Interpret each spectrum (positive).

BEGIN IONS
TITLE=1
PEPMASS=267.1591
95.0852 40 C7H11+ (loss of C8H12O4)
98.9840 100
109.1008 48 C8H13+ (loss of C7H10O4)
121.1012 27 C9H13+ (loss of C6H10O4)
125.0969 32 C8H13O+ (loss of C7H10O3)
148.8775 24
169.0850 38 C9H13O3+ (loss of C6H10O)
183.0429 26
257.9612 32
END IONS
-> Composition C15H23O4+; not identified further. A better scan would help confirm this. Confidence 0.94. The spectrum may be mixed. It comes off at 2.1 min. CE 30.

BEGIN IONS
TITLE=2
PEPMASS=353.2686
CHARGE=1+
69.0697 85 C5H9+
97.0647 85 C6H9O+
103.0908 69
109.1018 100 C8H13+
113.9955 76 C4H2O4+•
123.0802 78 C8H11O+
284.7506 73
END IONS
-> Ion formula probably C21H37O4+. A better scan would help confirm this. Confidence 0.78. The spectrum may be mixed. It comes off at 2.1 min. CE 30.
Chance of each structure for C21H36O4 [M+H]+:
  0.11 CCC=CC(CC)CC(C)=CC1(CC)CC(CC)C(CC(=O)O)OO1
  0.89 none of these

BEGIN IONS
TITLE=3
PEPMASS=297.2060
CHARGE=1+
95.0849 80 C7H11+
109.1016 100 C8H13+ (loss of C9H16O4)
135.1161 83 C10H15+ (loss of C7H14O4)
137.1329 78 C10H17+ (loss of C7H12O4)
217.2117 69
END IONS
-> Ion formula probably C17H29O4+. Confidence 0.74. The spectrum may be mixed. It comes off at 2.1 min. CE 30.

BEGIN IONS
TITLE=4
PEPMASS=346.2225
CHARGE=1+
60.9872 70
99.0437 100 C5H7O2+
101.0602 94 C5H9O2+
111.0807 87 C7H11O+
113.0596 82 C6H9O2+
153.8952 78
220.9006 86
END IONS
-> Composition C17H32NO6+; not identified further. A better scan would help confirm this. Confidence 0.91. It comes off at 2.2 min. CE 30.

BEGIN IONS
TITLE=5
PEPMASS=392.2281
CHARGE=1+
66.9994 50
70.9577 52
93.0993 57
97.0650 98 C6H9O+
99.0434 85 C5H7O2+
101.0603 79 C5H9O2+
113.0600 100 C6H9O2+
149.0233 95 C8H5O3+
END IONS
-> Ion formula probably C18H34NO8+. A better scan would help confirm this. Confidence 0.78. It comes off at 2.2 min. CE 30.

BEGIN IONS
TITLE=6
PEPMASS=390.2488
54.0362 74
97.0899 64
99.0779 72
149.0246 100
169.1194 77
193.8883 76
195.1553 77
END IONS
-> Ion formula probably C19H36NO7+. A better scan would help confirm this. Some main peaks are unassigned, so the spectrum may be mixed. The spectrum may be mixed. It comes off at 2.2 min. CE 30.

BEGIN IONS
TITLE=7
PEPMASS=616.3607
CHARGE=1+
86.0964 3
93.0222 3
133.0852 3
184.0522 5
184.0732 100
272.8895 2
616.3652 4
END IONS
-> Ranked ion formulas (unconfirmed): C31H55NO9P+ (74% of fragment height). Top candidate: [M+H]+ of C31H54NO9P. It comes off at 2.2 min. CE 30.

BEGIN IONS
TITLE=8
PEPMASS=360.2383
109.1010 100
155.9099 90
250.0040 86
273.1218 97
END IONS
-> Ion formula probably C18H34NO6+. A better scan would help confirm this. The spectrum may be mixed. It comes off at 2.2 min. CE 30.

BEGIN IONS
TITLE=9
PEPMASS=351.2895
83.0492 100 C5H7O+
88.0984 61
123.0808 71 C8H11O+
137.1325 79 C10H17+
162.9199 60
183.1383 76 C11H19O2+ (loss of C11H20O)
END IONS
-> Ion formula probably C22H39O3+. Confidence 0.70. The spectrum may be mixed. It comes off at 2.2 min. CE 30.
Chance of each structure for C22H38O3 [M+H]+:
  0.10 3,4-Dimethyl-5-pentyl-2-furanundecanoic acid, CCCCCc1oc(CCCCCCCCCCC(=O)O)c(C)c1C
  0.90 none of these

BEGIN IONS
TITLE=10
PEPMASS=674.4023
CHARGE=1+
89.0595 4
130.8660 2
133.0856 4
184.0731 100 C5H15NO4P+
367.8788 3
491.8906 2
559.7266 3
END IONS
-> Likely the lipid PS 28:3 (C34H60NO10P, [M+H]+). Confidence 0.73. It comes off at 2.2 min. CE 30.

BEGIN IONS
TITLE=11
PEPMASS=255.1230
109.1009 100 C8H13+ (loss of C5H6O5)
111.0439 71 C6H7O2+ (loss of C7H12O3)
159.1179 53
191.1069 56 C12H15O2+ (loss of CH2O2 + H2O)
237.1817 80
END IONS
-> Ion formula probably C13H19O5+. A better scan would help confirm this. Confidence 0.80. The spectrum may be mixed. It comes off at 2.2 min. CE 30.

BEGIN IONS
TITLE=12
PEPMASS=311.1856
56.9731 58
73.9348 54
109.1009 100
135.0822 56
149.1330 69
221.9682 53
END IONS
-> Ion formula probably C17H27O5+. A better scan would help confirm this. Some main peaks are unassigned, so the spectrum may be mixed. The spectrum may be mixed. It comes off at 2.2 min. CE 30.

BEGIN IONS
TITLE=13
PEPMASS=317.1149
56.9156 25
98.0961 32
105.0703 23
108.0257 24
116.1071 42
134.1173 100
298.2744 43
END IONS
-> Composition C16H22KO4+; not identified further. Another ion of the same compound would help confirm this. Some main peaks are unassigned, so the spectrum may be mixed. It comes off at 2.2 min. CE 30.

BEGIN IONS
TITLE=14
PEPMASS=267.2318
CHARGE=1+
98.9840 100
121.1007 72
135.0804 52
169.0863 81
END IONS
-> Ion formula probably C17H31O2+. A better scan would help confirm this. The spectrum may be mixed. It comes off at 2.2 min. CE 30.

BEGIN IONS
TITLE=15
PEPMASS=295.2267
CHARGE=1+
109.1010 70 C8H13+ (loss of C10H18O3)
121.1004 41 C9H13+ (loss of C9H18O3)
123.0801 38 C8H11O+ (loss of C10H20O2)
123.1168 100 C9H15+ (loss of C9H16O3)
127.1121 37 C8H15O+ (loss of C10H16O2)
179.1036 35
271.9451 30
277.2139 40
295.2255 36 precursor
END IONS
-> Likely formula C18H30O3 ([M+H]+, ion C18H31O3+). Confidence 0.79. The spectrum may be mixed. It comes off at 2.2 min. CE 30.

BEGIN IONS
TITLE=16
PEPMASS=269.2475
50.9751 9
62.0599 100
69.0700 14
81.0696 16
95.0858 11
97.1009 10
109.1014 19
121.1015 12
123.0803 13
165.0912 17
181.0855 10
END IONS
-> Ion formula probably C17H33O2+. Some main peaks are unassigned, so the spectrum may be mixed. The spectrum may be mixed. It comes off at 2.2 min. CE 30.

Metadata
Species: Caenorhabditis elegans
MS platform: Thermo Orbitrap ID-X Tribrid
Run details: genotype: osm-8(dr170) ptr-23(dr180) double mutant; medium: NGM plates with OP50, 51 mM NaCl; time: day 1 adult; material: whole worms (day 1 adults); method: positive mode lipidomics, C18; chromatography: Reversed phase; Thermo Accucore Vanquish C18+ UHPLC (100 x 2.1mm, 1.5um)
Data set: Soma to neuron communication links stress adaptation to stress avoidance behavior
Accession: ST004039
